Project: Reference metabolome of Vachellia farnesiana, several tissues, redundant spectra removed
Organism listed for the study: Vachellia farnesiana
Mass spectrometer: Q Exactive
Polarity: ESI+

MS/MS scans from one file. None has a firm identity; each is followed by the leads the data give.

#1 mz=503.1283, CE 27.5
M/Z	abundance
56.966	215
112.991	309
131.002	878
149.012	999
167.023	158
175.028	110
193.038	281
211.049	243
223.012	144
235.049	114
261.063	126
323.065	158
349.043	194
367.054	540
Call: Neutral losses: C6H12O6 to 323.065. Formula: undetermined. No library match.

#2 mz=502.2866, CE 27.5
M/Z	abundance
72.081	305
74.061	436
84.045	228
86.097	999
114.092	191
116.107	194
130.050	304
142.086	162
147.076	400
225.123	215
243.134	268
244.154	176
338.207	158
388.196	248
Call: Best ion formula, uncertain: C22H40N5O8+. (p = 0.59).
Assigned peaks: 72.081 C4H10N+; 74.061 C3H8NO+; 84.045 C4H6NO+; 86.097 C5H12N+; 114.092 C6H12NO+; 116.107 C6H14NO+; 130.050 C5H8NO3+; 142.086 C7H12NO2+; 147.076 C5H11N2O3+; 225.123 C11H17N2O3+; 243.134 C11H19N2O4+; 244.154 C12H22NO4+; 388.196 C18H30NO8+

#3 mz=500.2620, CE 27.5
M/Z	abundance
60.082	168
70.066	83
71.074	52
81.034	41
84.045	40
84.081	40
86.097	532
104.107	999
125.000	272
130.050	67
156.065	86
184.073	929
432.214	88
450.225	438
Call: A weak lead: LPC 13:1;O3, C21H42NO10P, [M+H]+. (p = 0.54).
Assigned peaks: 60.082 C3H10N+; 70.066 C4H8N+; 81.034 C5H5O+; 84.045 C4H6NO+; 84.081 C5H10N+; 86.097 C5H12N+; 104.107 C5H14NO+; 125.000 C2H6O4P+; 130.050 C5H8NO3+; 156.065 C7H10NO3+; 184.073 C5H15NO4P+; 432.214 C20H35NO7P+; 450.225 C20H37NO8P+

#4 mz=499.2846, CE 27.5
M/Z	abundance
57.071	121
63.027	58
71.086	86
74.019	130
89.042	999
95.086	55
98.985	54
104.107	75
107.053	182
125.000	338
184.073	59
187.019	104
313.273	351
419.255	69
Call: Best ion formula, uncertain: C23H48O7PS+. (p = 0.61).
Structure candidates for C23H47O7PS [M+H]+, most likely first: CCCCCCCCCCCCCCCC(=O)OCC(O)COP(=O)([O-])OCC[S+](C)C (in silico): 0.18; other: 0.82
Assigned peaks: 57.071 C4H9+; 63.027 C2H7S+; 71.086 C5H11+; 89.042 C4H9S+; 95.086 C7H11+; 98.985 H4O4P+; 107.053 C4H11OS+; 125.000 C2H6O4P+; 313.273 C19H37O3+; 419.255 C21H40O6P+

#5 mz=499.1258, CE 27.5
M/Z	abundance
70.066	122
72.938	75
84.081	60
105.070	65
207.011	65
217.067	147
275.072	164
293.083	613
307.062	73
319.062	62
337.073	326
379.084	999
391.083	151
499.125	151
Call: Neutral losses: C6H10O5 to 337.073. By mass alone: 105.070 C8H9+, 84.081 C5H10N+. Formula: undetermined. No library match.

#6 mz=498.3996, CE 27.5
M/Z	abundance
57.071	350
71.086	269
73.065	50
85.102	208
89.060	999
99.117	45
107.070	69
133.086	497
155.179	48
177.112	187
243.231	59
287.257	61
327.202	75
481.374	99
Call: [M+NH4]+ of C25H52O8; a weak lead is CCCCCCCCCCCOCCOCCOCCOCCOCCOCCOCCO or something close to it. (p = 0.52).
Structure candidates for C25H52O8 [M+NH4]+, most likely first: CCCCCCCCCCOCC(C)OCCOCCOCCOCCOCCOCCO: 0.30; CCCCCCCCCCCOCCOCCOCCOCCOCCOCCOCCO: 0.12; other: 0.58
Assigned peaks: 57.071 C4H9+; 71.086 C5H11+; 73.065 C4H9O+; 85.102 C6H13+; 89.060 C4H9O2+; 99.117 C7H15+; 107.070 C4H11O3+; 133.086 C6H13O3+; 155.179 C11H23+; 177.112 C8H17O4+; 243.231 C15H31O2+; 327.202 C14H31O8+; 481.374 C25H53O8+

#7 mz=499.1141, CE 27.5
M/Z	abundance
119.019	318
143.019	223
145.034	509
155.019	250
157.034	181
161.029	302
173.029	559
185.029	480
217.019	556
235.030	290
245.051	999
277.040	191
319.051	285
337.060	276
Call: Neutral losses: C6H12O6 to 319.051. Ranked ion formulas (unconfirmed): C22H24N2NaO8S+ 0.14. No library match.

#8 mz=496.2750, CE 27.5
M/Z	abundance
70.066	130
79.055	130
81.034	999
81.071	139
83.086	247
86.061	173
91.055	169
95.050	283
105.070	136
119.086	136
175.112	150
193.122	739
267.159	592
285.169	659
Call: By mass alone: 119.086 C9H11+, 105.070 C8H9+, 95.050 C6H7O+, 91.055 C7H7+, 86.061 C4H8NO+. Commonly read as 91.055 (benzyl or tropylium), though other structures fit. Formula: undetermined. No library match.
